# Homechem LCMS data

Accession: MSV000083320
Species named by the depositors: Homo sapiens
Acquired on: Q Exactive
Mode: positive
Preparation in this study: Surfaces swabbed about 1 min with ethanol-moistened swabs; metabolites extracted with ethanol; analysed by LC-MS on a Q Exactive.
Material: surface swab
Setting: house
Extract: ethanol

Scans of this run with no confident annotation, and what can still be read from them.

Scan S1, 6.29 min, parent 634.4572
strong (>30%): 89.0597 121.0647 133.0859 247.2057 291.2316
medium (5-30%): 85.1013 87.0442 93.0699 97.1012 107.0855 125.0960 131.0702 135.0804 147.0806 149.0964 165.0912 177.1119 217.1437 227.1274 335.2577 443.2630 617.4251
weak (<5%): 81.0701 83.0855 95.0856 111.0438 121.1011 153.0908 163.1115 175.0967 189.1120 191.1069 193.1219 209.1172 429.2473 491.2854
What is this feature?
Low-mass fragments fit 149.0964 C10H13O+, 133.0859 C6H13O3+, 131.0702 C6H11O3+, 121.0647 C8H9O+, 107.0855 C8H11+, 97.1012 C7H13+, 93.0699 C7H9+, 89.0597 C4H9O2+, 87.0442 C4H7O2+, 85.1013 C6H13+.

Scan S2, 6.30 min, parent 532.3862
strong (>30%): 81.0700 [C6H9+] 95.0855 [C7H11+] 97.1012 [C7H13+] 125.0961 149.0959 [C10H13O+] 189.1121 [C9H17O4+] 227.1277 [C12H19O4+] 245.1384 [C12H21O5+] 327.2516 [C19H35O4+] 497.3483 [C28H49O7+ (H2O + NH3 lost)]
medium (5-30%): 79.0544 [C6H7+] 83.0856 [C6H11+] 85.0650 [C5H9O+] 93.0698 [C7H9+] 107.0853 [C8H11+] 109.0652 [C7H9O+] 109.1012 [C8H13+] 111.0808 [C7H11O+] 111.1166 [C8H15+] 119.0852 [C9H11+] 121.0648 [C8H9O+] 121.1011 123.1168 [C9H15+] 135.0806 135.1167 [C10H15+] 141.0911 [C8H13O2+] 147.0804 [C10H11O+] 147.1167 [C11H15+] 149.1322 [C11H17+] 153.0913 [C9H13O2+] 171.1011 [C9H15O3+] 207.1387 [C13H19O2+] 217.1958 [C16H25+] 235.2050 [C16H27O+] 271.2263 [C16H31O3+] 293.2121
Annotation?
Tentative composition C28H54NO8+.

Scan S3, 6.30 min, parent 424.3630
strong (>30%): 85.1013 [C6H13+] 89.0597 133.0859 407.3360 [C22H47O6+ (NH3 lost)]
medium (5-30%): 99.1168 [C7H15+] 111.1168 [C8H15+] 177.1120 239.1492 [C10H23O6+ (C12H27N lost)]
weak (<5%): 81.0701 97.0648 [C6H9O+] 97.1014 [C7H13+] 107.0708
Identity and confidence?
Likely Laureth-5, CCCCCCCCCCCCOCCOCCOCCOCCOCCO or a close isomer (C22H46O6, [M+NH4]+). Class: Organooxygen compounds. Confidence 0.81.
Chance of each structure for C22H46O6 [M+NH4]+: Laureth-5, CCCCCCCCCCCCOCCOCCOCCOCCOCCO, p=81% | not listed, p=19%

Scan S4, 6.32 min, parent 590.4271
strong (>30%): 89.0597 121.0647 [C8H9O+] 133.0859 291.2318 [C19H31O2+]
medium (5-30%): 85.1012 [C6H13+] 87.0441 [C4H7O2+] 93.0698 [C7H9+] 135.0803 147.0803 [C10H11O+] 149.0959 [C10H13O+] 163.1119 [C11H15O+] 165.0909 [C10H13O2+] 177.1123 209.1171 [C12H17O3+] 247.2056 [C17H27O+] 447.2577 [C22H39O9+ (C9H21N lost)] 573.4002 [C31H57O9+ (NH3 lost)]
weak (<5%): 91.0541 107.0855 131.0702 335.2582 590.4304 [precursor]
Which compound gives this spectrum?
Tentatively CCCCCCCCCc1ccc(OCCOCCOCCOCCOCCOCCOCCOCCO)cc1 or a related isomer (C31H56O9, [M+NH4]+). Confidence 0.52.
Chance of each structure for C31H56O9 [M+NH4]+: CCCCCCCCCc1ccc(OCCOCCOCCOCCOCCOCCOCCOCCO)cc1, p=30% | CCCCCCC(C)(C)c1ccc(OCCOCCOCCOCCOCCOCCOCCOCCO)cc1, p=20% | not listed, p=50%

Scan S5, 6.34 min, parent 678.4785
strong (>30%): 89.0597 [C4H9O2+] 133.0858 [C6H13O3+]
medium (5-30%): 85.1012 [C6H13+] 87.0441 [C4H7O2+] 121.0647 [C8H9O+] 131.0703 [C6H11O3+] 147.0804 [C10H11O+] 149.0962 [C10H13O+] 165.0909 [C10H13O2+] 177.1122 [C8H17O4+] 247.2056 [C17H27O+] 291.2317 [C19H31O2+] 661.4523 [C35H65O11+ (NH3 lost)]
weak (<5%): 91.0542 [C7H7+] 93.0700 119.0854 135.0805 163.1117 [C11H15O+] 175.0965 209.1173 335.2579 [C21H35O3+] 678.4823 [precursor]
Identity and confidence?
Tentatively CCCCCCCCCc1ccc(OCCOCCOCCOCCOCCOCCOCCOCCOCCOCCO)cc1 or a related isomer (C35H64O11, [M+NH4]+). Confidence 0.52.
Chance of each structure for C35H64O11 [M+NH4]+: CCCCCCCCCc1ccc(OCCOCCOCCOCCOCCOCCOCCOCCOCCOCCO)cc1, p=18% | CCCCCCC(C)(C)c1ccc(OCCOCCOCCOCCOCCOCCOCCOCCOCCOCCO)cc1, p=14% | CC(C)CC(C)CC(C)c1ccc(OCCOCCOCCOCCOCCOCCOCCOCCOCCOCCO)cc1, p=6% | not listed, p=62%

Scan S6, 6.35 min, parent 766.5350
strong (>30%): 87.0440 [C4H7O2+] 89.0598 [C4H9O2+] 133.0858 [C6H13O3+]
medium (5-30%): 81.0702 [C6H9+] 85.1011 [C6H13+] 119.0858 [C9H11+] 121.0646 [C8H9O+] 133.1016 [C10H13+] 135.0807 147.0804 [C10H11O+] 149.0961 [C10H13O+] 156.9731 165.0907 [C10H13O2+] 177.1125 [C8H17O4+] 184.0737 193.1215 [C12H17O2+] 247.2048 [C17H27O+] 291.2321 [C19H31O2+] 376.3925 [C26H50N+] 410.1350 413.4606 526.0313 597.2203
weak (<5%): 90.0807
Best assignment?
Tentatively CCCCCCCCCc1ccc(OCCOCCOCCOCCOCCOCCOCCOCCOCCOCCOCCOCCO)cc1 or a related isomer (C39H72O13, [M+NH4]+). Confidence 0.52.
Chance of each structure for C39H72O13 [M+NH4]+: CCCCCCCCCc1ccc(OCCOCCOCCOCCOCCOCCOCCOCCOCCOCCOCCOCCO)cc1, p=33% | CCCCCCC(C)(C)c1ccc(OCCOCCOCCOCCOCCOCCOCCOCCOCCOCCOCCOCCO)cc1, p=4% | not listed, p=63%

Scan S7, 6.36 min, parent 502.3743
strong (>30%): 89.0597 121.0647 [C8H9O+] 133.0858 165.0909 [C10H13O2+] 291.2317 359.2063 [C18H31O7+ (C9H21N lost)]
medium (5-30%): 85.1012 [C6H13+] 87.0441 [C4H7O2+] 93.0699 [C7H9+] 147.0803 [C10H11O+] 163.1116 [C11H15O+] 177.1124 209.1171 [C12H17O3+] 247.2056 [C17H27O+] 485.3472 [C27H49O7+ (NH3 lost)]
weak (<5%): 91.0543 [C7H7+] 135.0804 149.0962 [C10H13O+] 271.1538 [C14H23O5+] 335.2571
What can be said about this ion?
Tentatively CCCCCCCCCc1ccc(OCCOCCOCCOCCOCCOCCO)cc1 or a related isomer (C27H48O7, [M+NH4]+). Class: Benzene and substituted derivatives. Confidence 0.51.
Chance of each structure for C27H48O7 [M+NH4]+: CCCCCCC(C)(C)c1ccc(OCCOCCOCCOCCOCCOCCO)cc1, p=21% | CCCCCCCCCc1ccc(OCCOCCOCCOCCOCCOCCO)cc1, p=14% | not listed, p=65%

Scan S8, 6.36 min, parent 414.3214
strong (>30%): 89.0597 121.0647 [C8H9O+] 165.0909 [C10H13O2+] 271.1539 [C14H23O5+ (C9H21N lost)]
medium (5-30%): 85.1012 [C6H13+] 93.0698 [C7H9+] 133.0859 147.0805 [C10H11O+] 177.1129 183.1017 [C10H15O3+] 209.1173 [C12H17O3+] 247.2059 291.2314 397.2942 [C23H41O5+ (NH3 lost)]
weak (<5%): 91.0543 [C7H7+] 95.0492
What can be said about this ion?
Ion C23H44NO5+, likely [M+NH4]+ of C23H40O5; structure open. Confidence 1.00.
Chance of each structure for C23H40O5 [M+NH4]+: CCCCCCC(C)(C)c1ccc(OCCOCCOCCOCCO)cc1, p=30% | not listed, p=70%
